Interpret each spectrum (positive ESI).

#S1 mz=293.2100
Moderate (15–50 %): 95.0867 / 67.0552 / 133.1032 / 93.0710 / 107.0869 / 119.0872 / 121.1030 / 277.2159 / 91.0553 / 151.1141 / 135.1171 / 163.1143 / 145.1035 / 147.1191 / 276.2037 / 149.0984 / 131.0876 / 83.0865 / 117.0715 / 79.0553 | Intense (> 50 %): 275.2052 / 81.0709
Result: Ion formula C18H29O3+; adduct and structure open. A better scan would help confirm this. Retention 4.2 min.

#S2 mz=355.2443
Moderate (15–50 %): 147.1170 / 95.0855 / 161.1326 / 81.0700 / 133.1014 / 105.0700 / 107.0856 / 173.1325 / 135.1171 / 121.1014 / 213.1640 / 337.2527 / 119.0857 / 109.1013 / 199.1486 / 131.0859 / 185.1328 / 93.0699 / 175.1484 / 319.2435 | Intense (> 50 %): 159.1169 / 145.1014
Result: Ion formula C20H35O5+; adduct and structure open. A better scan would help confirm this. Retention 4.1 min.

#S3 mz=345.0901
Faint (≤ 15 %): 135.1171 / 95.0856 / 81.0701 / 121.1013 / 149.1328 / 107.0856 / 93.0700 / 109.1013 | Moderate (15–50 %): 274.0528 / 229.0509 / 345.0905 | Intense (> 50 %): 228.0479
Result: Likely formula C17H16N2O4S ([M+H]+, ion C17H17N2O4S+). Retention 3.9 min.

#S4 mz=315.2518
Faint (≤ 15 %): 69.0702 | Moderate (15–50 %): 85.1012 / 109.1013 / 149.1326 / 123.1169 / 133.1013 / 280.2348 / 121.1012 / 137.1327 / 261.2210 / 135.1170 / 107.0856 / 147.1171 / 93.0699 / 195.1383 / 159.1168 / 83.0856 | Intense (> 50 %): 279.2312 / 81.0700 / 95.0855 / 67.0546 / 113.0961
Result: Likely formula C18H34O4 ([M+H]+, ion C18H35O4+). Likely class: Fatty Acyls. Retention 4.0 min.

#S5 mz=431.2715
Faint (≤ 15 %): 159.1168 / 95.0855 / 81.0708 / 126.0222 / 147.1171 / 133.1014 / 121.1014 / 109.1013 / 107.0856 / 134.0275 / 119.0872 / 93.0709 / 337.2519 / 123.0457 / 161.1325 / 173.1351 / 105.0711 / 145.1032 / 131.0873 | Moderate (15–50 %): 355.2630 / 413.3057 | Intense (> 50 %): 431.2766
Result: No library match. No formula scored well. Small ions: 159.1168 C12H15+, 147.1171 C11H15+, 133.1014 C10H13+, 109.1013 C8H13+, 107.0856 C8H11+, 95.0855 C7H11+, 93.0709 C7H9+, 81.0708 C6H9+. Retention 4.2 min.

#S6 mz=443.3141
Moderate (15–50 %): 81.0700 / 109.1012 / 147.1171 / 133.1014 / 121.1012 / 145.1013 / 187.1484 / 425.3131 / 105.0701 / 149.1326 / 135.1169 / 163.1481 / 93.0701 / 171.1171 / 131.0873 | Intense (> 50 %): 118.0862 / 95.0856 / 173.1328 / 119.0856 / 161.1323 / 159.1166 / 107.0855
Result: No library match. No formula scored well. Small ions: 173.1328 C13H17+, 147.1171 C11H15+, 119.0856 C9H11+, 118.0862 C5H12NO2+, 109.1012 C8H13+, 107.0855 C8H11+, 95.0856 C7H11+, 81.0700 C6H9+. Retention 4.0 min.

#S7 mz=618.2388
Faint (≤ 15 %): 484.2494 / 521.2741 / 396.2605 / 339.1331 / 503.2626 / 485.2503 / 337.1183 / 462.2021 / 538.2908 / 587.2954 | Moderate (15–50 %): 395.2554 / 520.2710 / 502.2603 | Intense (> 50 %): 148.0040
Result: Tentatively 3-Sulfocholyltaurine, CC(CCC(=O)NCCS(=O)(=O)O)C1CCC2C3C(O)CC4CC(OS(=O)(=O)O)CCC4(C)C3CC(O)C12C or a related isomer (C26H45NO10S2, [M+Na]+). Likely class: Steroids and steroid derivatives. Retention 4.0 min.
Candidates for C26H45NO10S2 [M+Na]+, with the chance of each: 3-Sulfocholyltaurine, CC(CCC(=O)NCCS(=O)(=O)O)C1CCC2C3C(O)CC4CC(OS(=O)(=O)O)CCC4(C)C3CC(O)C12C (0.14); CC(CCC(=O)NCCS(=O)(=O)O)C1CCC2C3C(OS(=O)(=O)O)CC4CC(O)CCC4(C)C3CC(O)C12C (0.09); CC(CCC(=O)NCCS(=O)(=O)O)C1CCC2C3C(OS(=O)(=O)O)C(O)C4CC(O)CCC4(C)C3CCC12C (0.07); other (0.70)

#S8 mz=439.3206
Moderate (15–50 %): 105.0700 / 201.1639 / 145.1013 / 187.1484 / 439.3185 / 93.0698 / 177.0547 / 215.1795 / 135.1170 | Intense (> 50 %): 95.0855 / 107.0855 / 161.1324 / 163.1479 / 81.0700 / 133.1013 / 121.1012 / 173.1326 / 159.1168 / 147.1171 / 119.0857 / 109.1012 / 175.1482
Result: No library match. No formula scored well. Small ions: 161.1324 C12H17+, 159.1168 C12H15+, 147.1171 C11H15+, 133.1013 C10H13+, 119.0857 C9H11+, 107.0855 C8H11+, 95.0855 C7H11+, 81.0700 C6H9+. Retention 4.1 min.

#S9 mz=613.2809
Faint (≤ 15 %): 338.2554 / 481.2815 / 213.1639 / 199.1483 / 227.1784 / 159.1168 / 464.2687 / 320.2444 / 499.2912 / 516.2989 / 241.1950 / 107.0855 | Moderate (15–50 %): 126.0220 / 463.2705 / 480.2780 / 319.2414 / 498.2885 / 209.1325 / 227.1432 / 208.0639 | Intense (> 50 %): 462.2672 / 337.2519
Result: Tentatively 3-Sulfocholyltaurine, CC(CCC(=O)NCCS(=O)(=O)O)C1CCC2C3C(O)CC4CC(OS(=O)(=O)O)CCC4(C)C3CC(O)C12C or a related isomer (C26H45NO10S2, [M+NH4]+). Likely class: Steroids and steroid derivatives. Retention 4.1 min.
Candidates for C26H45NO10S2 [M+NH4]+, with the chance of each: 3-Sulfocholyltaurine, CC(CCC(=O)NCCS(=O)(=O)O)C1CCC2C3C(O)CC4CC(OS(=O)(=O)O)CCC4(C)C3CC(O)C12C (0.28); CC(CCC(=O)NCCS(=O)(=O)O)C1CCC2C3C(OS(=O)(=O)O)CC4CC(O)CCC4(C)C3CC(O)C12C (0.14); CC(CCC(=O)NCCS(=O)(=O)O)C1CCC2C3C(O)CC4CC(O)CCC4(C)C3CC(OS(=O)(=O)O)C12C (in silico) (0.03); other (0.55)

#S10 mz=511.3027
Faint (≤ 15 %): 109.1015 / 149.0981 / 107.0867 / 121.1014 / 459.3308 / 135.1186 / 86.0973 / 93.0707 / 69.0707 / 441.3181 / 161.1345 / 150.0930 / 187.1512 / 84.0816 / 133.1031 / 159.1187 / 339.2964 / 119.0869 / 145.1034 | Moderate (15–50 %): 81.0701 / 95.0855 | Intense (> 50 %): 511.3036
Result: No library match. No formula scored well. Small ions: 109.1015 C8H13+, 107.0867 C8H11+, 95.0855 C7H11+, 93.0707 C7H9+, 86.0973 C5H12N+, 84.0816 C5H10N+, 81.0701 C6H9+, 69.0707 C5H9+. Retention 4.1 min.

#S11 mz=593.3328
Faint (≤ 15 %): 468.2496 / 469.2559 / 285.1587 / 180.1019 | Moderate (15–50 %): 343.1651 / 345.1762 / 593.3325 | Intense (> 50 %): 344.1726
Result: Likely formula C33H44N4O6 ([M+H]+, ion C33H45N4O6+). Likely class: Tetrapyrroles and derivatives. Retention 4.0 min.
Candidates for C33H44N4O6 [M+H]+, with the chance of each: CCC1=C(C)C(Cc2[nH]c(C=C3N=C(CC4NC(=O)C(C)C4CC)C(C)=C3CCC(=O)O)c(CCC(=O)O)c2C)NC1=O (in silico) (0.16); other (0.84)

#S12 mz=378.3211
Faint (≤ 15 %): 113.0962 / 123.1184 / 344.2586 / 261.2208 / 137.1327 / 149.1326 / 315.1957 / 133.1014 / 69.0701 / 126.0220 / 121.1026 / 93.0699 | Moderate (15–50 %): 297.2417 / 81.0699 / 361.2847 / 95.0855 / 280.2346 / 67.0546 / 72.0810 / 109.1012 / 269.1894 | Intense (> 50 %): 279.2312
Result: Likely formula C20H40O5 ([M+NH4]+, ion C20H44NO5+). Retention 4.1 min.

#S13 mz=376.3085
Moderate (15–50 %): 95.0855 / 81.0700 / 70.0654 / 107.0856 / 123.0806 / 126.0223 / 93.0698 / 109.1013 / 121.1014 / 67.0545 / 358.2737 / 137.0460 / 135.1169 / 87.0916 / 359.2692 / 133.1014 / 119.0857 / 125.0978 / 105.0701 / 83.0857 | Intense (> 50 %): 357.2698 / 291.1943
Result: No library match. No formula scored well. Small ions: 135.1169 C10H15+, 109.1013 C8H13+, 107.0856 C8H11+, 95.0855 C7H11+, 93.0698 C7H9+, 81.0700 C6H9+, 70.0654 C4H8N+, 67.0545 C5H7+. Retention 3.9 min.

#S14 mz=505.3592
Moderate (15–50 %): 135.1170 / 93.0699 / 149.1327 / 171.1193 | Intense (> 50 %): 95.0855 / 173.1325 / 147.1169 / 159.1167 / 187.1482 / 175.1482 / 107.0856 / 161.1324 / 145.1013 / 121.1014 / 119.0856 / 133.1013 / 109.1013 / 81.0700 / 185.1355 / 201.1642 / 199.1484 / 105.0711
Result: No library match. No formula scored well. Small ions: 161.1324 C12H17+, 147.1169 C11H15+, 145.1013 C11H13+, 133.1013 C10H13+, 119.0856 C9H11+, 109.1013 C8H13+, 107.0856 C8H11+, 95.0855 C7H11+. Retention 4.2 min.

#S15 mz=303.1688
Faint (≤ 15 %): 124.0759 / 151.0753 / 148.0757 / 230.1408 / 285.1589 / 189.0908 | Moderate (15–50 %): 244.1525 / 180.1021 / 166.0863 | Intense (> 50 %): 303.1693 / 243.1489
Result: Tentatively CCC1=C(C)C(=O)NC1=Cc1[nH]c(C)c(CCC(=O)O)c1C or a related isomer (C17H22N2O3, [M+H]+). Likely class: Tetrapyrroles and derivatives. Retention 4.0 min.
Candidates for C17H22N2O3 [M+H]+, with the chance of each: CCC1=C(C)C(=O)NC1=Cc1[nH]c(C)c(CCC(=O)O)c1C (0.29); CCC1=C(CC)C(=Cc2[nH]cc(CCC(=O)O)c2C)NC1=O (0.05); CCC1=C(C)C(=O)NC1=Cc1cc(C)c(CCCC(=O)O)[nH]1 (0.04); other (0.62)

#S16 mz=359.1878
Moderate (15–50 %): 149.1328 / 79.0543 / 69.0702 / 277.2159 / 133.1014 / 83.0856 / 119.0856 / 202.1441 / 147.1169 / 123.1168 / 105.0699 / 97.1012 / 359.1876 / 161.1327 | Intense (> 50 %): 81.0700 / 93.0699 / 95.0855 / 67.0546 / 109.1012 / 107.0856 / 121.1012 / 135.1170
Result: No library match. No formula scored well. Small ions: 149.1328 C11H17+, 135.1170 C10H15+, 109.1012 C8H13+, 107.0856 C8H11+, 95.0855 C7H11+, 93.0699 C7H9+, 81.0700 C6H9+, 67.0546 C5H7+. Retention 4.1 min.

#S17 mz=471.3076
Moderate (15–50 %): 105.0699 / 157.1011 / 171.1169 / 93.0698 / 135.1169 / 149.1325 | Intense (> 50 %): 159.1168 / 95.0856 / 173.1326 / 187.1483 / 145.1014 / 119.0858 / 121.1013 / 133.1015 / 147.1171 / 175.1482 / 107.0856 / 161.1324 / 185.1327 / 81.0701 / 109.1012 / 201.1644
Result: Likely formula C29H42O5 ([M+H]+, ion C29H43O5+). A better scan would help confirm this. Retention 3.9 min.

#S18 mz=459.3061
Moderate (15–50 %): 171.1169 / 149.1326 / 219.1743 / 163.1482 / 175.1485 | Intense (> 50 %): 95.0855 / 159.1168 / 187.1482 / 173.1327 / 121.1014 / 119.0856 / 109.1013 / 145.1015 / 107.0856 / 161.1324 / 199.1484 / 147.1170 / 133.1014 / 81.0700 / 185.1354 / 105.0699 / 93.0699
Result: Tentative composition C28H43O5+. A better scan would help confirm this. Retention 4.2 min.

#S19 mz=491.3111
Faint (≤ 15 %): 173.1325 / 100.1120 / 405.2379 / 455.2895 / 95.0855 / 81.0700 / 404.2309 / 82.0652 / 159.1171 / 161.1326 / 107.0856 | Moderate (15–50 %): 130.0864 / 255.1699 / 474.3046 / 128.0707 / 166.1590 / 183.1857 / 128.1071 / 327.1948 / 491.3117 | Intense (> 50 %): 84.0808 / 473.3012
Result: Tentative composition C27H43N2O6+. Retention 4.0 min.

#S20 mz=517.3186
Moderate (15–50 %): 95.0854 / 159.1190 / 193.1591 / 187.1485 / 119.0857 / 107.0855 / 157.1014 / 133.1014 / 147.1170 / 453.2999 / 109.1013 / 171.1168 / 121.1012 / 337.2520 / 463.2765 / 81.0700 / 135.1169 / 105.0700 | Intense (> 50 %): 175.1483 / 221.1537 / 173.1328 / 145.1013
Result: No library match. No formula scored well. Small ions: 173.1328 C13H17+, 157.1014 C12H13+, 147.1170 C11H15+, 145.1013 C11H13+, 133.1014 C10H13+, 119.0857 C9H11+, 107.0855 C8H11+, 95.0854 C7H11+. Retention 4.0 min.

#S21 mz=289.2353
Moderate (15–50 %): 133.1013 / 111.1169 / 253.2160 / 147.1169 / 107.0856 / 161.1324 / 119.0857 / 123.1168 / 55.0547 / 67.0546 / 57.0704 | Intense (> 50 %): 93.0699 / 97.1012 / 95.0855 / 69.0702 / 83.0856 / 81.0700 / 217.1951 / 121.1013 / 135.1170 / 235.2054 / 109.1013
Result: Likely formula C16H32O4 ([M+H]+, ion C16H33O4+). Likely class: Fatty Acyls. Retention 4.0 min.
Candidates for C16H32O4 [M+H]+, with the chance of each: 10,16-dihydroxyhexadecanoic acid, O=C(O)CCCCCCCCC(O)CCCCCCO (0.13); 9,16-dihydroxy-palmitic acid, O=C(O)CCCCCCCC(O)CCCCCCCO (0.05); 11,16-dihydroxyhexadecanoic acid, O=C(O)CCCCCCCCCC(O)CCCCCO (0.03); other (0.79)

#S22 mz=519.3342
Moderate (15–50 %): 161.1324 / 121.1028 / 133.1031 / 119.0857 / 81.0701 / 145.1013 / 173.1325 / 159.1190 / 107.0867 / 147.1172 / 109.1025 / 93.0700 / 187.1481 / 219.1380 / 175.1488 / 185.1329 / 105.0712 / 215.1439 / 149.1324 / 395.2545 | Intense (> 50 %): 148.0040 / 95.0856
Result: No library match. No formula scored well. Small ions: 147.1172 C11H15+, 145.1013 C11H13+, 119.0857 C9H11+, 109.1025 C8H13+, 107.0867 C8H11+, 95.0856 C7H11+, 93.0700 C7H9+, 81.0701 C6H9+. Retention 4.2 min.

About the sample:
Sample origin: Mus musculus
Instrument: Q-Exactive
Preparation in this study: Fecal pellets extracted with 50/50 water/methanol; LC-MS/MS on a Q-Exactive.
Study design: Fecal pellets were collected repeatedly over several weeks from male LDLR knockout mice on a high-fat diet. Mice were housed either in a chamber with intermittent hypoxia (IHH) or on the counter in room air, with different exposure durations. The study looks at how the exposure changes the fecal metabolome over time.
This injection: genotype: LDLR knockout; medium: high-fat diet; treatment: intermittent hypoxia (IHH); setting: In chamber; cage: 6; extract: 50/50 water/methanol; material: feces; latitude and longitude as deposited: 32.84 N, 117.26 W; time: collection 1; dose: 6 weeks
Dataset: Mouse Fecal Metabolites
Tags: Mouse, Fecal, Feces
